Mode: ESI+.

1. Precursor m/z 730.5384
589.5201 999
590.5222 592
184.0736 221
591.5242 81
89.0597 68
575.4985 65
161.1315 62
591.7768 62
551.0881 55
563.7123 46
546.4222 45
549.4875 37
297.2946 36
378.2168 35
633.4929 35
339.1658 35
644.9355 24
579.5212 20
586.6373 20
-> The ion is C40H77NO8P+. Class: Glycerophospholipids. This scan alone may not settle the call. RT 1545 s.
Annotated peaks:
- 184.0736 C5H15NO4P+
- 589.5201 C38H69O4+

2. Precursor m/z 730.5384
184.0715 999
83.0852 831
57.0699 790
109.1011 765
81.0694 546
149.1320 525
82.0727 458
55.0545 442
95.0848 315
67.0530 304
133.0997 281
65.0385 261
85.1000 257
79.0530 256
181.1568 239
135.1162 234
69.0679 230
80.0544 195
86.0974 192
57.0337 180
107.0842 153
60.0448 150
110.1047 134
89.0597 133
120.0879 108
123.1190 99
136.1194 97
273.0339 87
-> The ion is C40H77NO8P+. Class: Glycerophospholipids. RT 1546 s.
Annotated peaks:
- 55.0545 C4H7+
- 57.0337 C3H5O+
- 57.0699 C4H9+
- 60.0448 C2H6NO+
- 65.0385 C5H5+
- 81.0694 C6H9+
- 83.0852 C6H11+
- 86.0974 C5H12N+
- 95.0848 C7H11+
- 109.1011 C8H13+
- 135.1162 C10H15+
- 149.1320 C11H17+

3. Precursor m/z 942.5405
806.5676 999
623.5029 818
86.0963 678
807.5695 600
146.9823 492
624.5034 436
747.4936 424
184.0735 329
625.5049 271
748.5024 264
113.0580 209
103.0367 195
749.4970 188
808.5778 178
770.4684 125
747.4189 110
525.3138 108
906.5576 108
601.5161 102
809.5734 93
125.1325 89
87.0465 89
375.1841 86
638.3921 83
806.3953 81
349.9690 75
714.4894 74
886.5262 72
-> Small ions: 125.1325 C9H17+, 86.0963 C5H12N+. RT 1546 s.

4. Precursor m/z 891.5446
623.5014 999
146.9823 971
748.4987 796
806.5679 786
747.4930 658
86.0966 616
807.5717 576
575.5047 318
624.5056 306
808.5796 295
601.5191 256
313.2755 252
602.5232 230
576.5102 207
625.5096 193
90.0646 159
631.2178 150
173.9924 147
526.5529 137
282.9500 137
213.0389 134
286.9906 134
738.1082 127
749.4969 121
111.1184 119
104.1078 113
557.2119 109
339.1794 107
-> Small ions: 86.0966 C5H12N+. Possible markers: 86.0966 (leucine or isoleucine immonium). RT 1547 s.

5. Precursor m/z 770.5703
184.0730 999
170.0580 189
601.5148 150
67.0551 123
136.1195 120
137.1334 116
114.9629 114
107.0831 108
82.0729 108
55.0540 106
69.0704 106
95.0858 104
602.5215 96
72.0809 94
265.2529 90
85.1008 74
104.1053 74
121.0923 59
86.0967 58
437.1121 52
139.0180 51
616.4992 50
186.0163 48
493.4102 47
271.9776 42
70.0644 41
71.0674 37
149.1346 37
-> Tentative composition C43H81NO8P+. Class: Glycerophospholipids. RT 1547 s.
Annotated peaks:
- 55.0540 C4H7+
- 67.0551 C5H7+
- 69.0704 C5H9+
- 70.0644 C4H8N+
- 72.0809 C4H10N+
- 85.1008 C6H13+
- 86.0967 C5H12N+
- 95.0858 C7H11+
- 137.1334 C10H17+
- 170.0580 C4H13NO4P+
- 184.0730 C5H15NO4P+
- 186.0163 C3H9NO6P+
- 265.2529 C18H33O+

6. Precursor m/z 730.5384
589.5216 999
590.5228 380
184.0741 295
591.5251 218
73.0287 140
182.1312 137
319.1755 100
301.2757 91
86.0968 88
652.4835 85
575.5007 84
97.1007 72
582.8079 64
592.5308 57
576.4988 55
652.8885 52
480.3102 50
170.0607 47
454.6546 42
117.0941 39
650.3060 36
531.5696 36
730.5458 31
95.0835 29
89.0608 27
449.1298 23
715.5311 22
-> The ion is C40H77NO8P+. RT 1548 s.

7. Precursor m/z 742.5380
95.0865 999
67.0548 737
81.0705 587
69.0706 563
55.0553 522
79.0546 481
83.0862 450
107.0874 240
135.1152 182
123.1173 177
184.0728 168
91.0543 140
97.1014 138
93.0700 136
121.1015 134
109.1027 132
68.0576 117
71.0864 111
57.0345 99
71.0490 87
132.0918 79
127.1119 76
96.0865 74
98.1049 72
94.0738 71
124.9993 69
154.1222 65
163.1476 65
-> Likely formula C41H76NO8P ([M+H]+, ion C41H77NO8P+). Class: Glycerophospholipids. This scan alone may not settle the call. RT 1549 s.
Annotated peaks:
- 57.0345 C3H5O+
- 67.0548 C5H7+
- 69.0706 C5H9+
- 71.0490 C4H7O+
- 71.0864 C5H11+
- 79.0546 C6H7+
- 81.0705 C6H9+
- 83.0862 C6H11+
- 91.0543 C7H7+
- 93.0700 C7H9+
- 95.0865 C7H11+
- 97.1014 C7H13+
- 121.1015 C9H13+
- 123.1173 C9H15+
- 124.9993 C2H6O4P+
- 127.1119 C8H15O+
- 154.1222 C9H16NO+
- 163.1476 C12H19+
- 184.0728 C5H15NO4P+

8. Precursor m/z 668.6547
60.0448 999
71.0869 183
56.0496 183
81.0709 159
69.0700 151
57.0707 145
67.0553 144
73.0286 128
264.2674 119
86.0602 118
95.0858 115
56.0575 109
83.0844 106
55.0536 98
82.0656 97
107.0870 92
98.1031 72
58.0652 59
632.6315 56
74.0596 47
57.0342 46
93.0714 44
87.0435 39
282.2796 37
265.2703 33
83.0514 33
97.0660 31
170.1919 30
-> A weak lead: Cer 42:0;O3, C42H85NO4, [M+H]+. RT 1549 s.
Annotated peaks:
- 55.0536 C4H7+
- 56.0496 C3H6N+
- 57.0342 C3H5O+
- 57.0707 C4H9+
- 58.0652 C3H8N+
- 60.0448 C2H6NO+
- 69.0700 C5H9+
- 73.0286 C3H5O2+
- 74.0596 C3H8NO+
- 82.0656 C5H8N+
- 86.0602 C4H8NO+
- 95.0858 C7H11+

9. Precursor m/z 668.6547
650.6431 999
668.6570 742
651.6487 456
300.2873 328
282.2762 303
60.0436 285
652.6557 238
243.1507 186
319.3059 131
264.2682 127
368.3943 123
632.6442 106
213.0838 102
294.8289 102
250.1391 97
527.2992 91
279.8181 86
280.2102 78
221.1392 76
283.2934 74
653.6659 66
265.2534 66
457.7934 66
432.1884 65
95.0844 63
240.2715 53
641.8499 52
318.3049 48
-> Likely the lipid Cer 42:0;O3 (C42H85NO4, [M+H]+). RT 1550 s.

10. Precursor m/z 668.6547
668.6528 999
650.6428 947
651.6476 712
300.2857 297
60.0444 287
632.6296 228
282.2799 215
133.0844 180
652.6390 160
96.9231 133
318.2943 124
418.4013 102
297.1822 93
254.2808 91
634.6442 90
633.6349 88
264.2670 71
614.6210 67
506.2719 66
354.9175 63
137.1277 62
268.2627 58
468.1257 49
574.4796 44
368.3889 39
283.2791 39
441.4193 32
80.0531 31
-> Tentative composition C42H86NO4+. This scan alone may not settle the call. RT 1553 s.

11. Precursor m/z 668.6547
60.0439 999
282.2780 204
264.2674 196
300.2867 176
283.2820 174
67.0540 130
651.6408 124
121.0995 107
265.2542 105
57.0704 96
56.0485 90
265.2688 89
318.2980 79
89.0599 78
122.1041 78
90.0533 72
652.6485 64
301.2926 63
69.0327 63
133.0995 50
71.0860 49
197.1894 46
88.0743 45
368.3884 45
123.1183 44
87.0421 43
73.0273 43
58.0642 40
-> Likely formula C42H85NO4 ([M+H]+, ion C42H86NO4+). Class: Sphingolipids. RT 1553 s.
Annotated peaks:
- 56.0485 C3H6N+
- 57.0704 C4H9+
- 58.0642 C3H8N+
- 60.0439 C2H6NO+
- 67.0540 C5H7+
- 69.0327 C4H5O+
- 71.0860 C5H11+
- 197.1894 C13H25O+
- 368.3884 C24H50NO+

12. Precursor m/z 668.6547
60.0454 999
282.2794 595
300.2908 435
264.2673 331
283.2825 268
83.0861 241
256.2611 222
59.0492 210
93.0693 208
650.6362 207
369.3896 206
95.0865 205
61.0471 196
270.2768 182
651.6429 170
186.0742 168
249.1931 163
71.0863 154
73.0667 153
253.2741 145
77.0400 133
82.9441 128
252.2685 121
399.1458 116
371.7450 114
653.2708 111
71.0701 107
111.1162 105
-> Likely the lipid Cer 42:0;O3 (C42H85NO4, [M+H]+). RT 1554 s.
Annotated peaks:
- 59.0492 C3H7O+
- 60.0454 C2H6NO+
- 71.0863 C5H11+
- 83.0861 C6H11+
- 93.0693 C7H9+
- 95.0865 C7H11+
- 111.1162 C8H15+
- 252.2685 C17H34N+
- 282.2794 C18H36NO+
- 300.2908 C18H38NO2+

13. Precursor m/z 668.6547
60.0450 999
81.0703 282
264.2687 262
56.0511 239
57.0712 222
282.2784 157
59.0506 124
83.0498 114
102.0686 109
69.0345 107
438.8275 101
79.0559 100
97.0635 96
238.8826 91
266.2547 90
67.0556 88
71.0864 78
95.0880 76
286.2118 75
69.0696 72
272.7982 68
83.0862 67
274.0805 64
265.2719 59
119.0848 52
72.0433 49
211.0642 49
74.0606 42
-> Likely the lipid Cer 42:0;O3 (C42H85NO4, [M+H]+). RT 1554 s.
Annotated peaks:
- 60.0450 C2H6NO+
- 69.0345 C4H5O+
- 69.0696 C5H9+
- 71.0864 C5H11+
- 74.0606 C3H8NO+
- 81.0703 C6H9+
- 83.0498 C5H7O+
- 83.0862 C6H11+
- 119.0848 C9H11+
- 264.2687 C18H34N+
- 282.2784 C18H36NO+

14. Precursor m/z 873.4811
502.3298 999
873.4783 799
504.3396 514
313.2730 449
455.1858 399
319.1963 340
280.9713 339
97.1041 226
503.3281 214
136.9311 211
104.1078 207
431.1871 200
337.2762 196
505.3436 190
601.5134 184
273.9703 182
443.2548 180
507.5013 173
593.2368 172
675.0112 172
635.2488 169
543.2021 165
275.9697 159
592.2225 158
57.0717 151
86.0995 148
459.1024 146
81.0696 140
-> Small ions: 81.0696 C6H9+. RT 1554 s.

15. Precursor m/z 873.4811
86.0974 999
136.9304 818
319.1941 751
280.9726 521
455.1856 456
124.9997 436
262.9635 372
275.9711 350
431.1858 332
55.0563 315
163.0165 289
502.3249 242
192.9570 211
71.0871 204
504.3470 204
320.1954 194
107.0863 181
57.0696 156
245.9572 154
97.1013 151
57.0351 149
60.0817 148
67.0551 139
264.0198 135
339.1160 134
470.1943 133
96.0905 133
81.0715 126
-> Small ions: 97.1013 C7H13+, 57.0696 C4H9+. RT 1554 s.

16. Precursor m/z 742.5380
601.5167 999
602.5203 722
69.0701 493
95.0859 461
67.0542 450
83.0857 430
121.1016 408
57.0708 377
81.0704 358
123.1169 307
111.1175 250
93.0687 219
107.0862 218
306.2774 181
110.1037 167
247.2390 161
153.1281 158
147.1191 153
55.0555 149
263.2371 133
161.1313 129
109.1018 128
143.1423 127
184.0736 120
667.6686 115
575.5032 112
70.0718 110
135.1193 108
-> The ion is C41H77NO8P+. Class: Glycerophospholipids. RT 1555 s.
Annotated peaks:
- 57.0708 C4H9+
- 67.0542 C5H7+
- 69.0701 C5H9+
- 81.0704 C6H9+
- 83.0857 C6H11+
- 95.0859 C7H11+
- 107.0862 C8H11+
- 109.1018 C8H13+
- 111.1175 C8H15+
- 121.1016 C9H13+
- 123.1169 C9H15+
- 143.1423 C9H19O+
- 153.1281 C10H17O+
- 184.0736 C5H15NO4P+
- 263.2371 C18H31O+
- 575.5032 C37H67O4+

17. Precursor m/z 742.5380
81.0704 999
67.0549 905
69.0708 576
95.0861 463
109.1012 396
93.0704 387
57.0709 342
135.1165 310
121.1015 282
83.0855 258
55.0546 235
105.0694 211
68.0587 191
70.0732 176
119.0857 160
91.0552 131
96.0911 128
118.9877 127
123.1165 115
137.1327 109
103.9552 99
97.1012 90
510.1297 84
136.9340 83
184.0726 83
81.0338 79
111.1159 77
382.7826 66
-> The ion is C41H77NO8P+. Class: Glycerophospholipids. This scan alone may not settle the call. RT 1556 s.
Annotated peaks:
- 55.0546 C4H7+
- 67.0549 C5H7+
- 69.0708 C5H9+
- 81.0338 C5H5O+
- 81.0704 C6H9+
- 83.0855 C6H11+
- 91.0552 C7H7+
- 93.0704 C7H9+
- 95.0861 C7H11+
- 97.1012 C7H13+
- 105.0694 C8H9+
- 109.1012 C8H13+
- 119.0857 C9H11+
- 121.1015 C9H13+
- 123.1165 C9H15+
- 135.1165 C10H15+
- 137.1327 C10H17+
- 184.0726 C5H15NO4P+

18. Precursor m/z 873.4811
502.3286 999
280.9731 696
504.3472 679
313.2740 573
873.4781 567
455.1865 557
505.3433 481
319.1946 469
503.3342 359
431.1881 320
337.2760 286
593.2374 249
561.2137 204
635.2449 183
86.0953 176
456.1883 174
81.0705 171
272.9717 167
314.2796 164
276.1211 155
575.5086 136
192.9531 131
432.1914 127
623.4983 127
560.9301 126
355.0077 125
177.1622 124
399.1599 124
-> Not annotated. RT 1556 s.

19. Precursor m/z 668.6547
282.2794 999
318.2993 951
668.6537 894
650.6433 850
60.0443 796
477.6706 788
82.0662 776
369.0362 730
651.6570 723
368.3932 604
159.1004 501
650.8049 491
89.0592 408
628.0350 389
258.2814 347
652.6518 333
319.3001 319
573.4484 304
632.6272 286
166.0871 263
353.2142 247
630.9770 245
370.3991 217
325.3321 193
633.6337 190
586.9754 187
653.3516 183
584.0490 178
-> A weak lead: Cer 42:0;O3, C42H85NO4, [M+H]+. RT 1556 s.

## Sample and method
Species: Tolypocladium inflatum
Instrument: 6545 Q-TOF LC/MS
Preparation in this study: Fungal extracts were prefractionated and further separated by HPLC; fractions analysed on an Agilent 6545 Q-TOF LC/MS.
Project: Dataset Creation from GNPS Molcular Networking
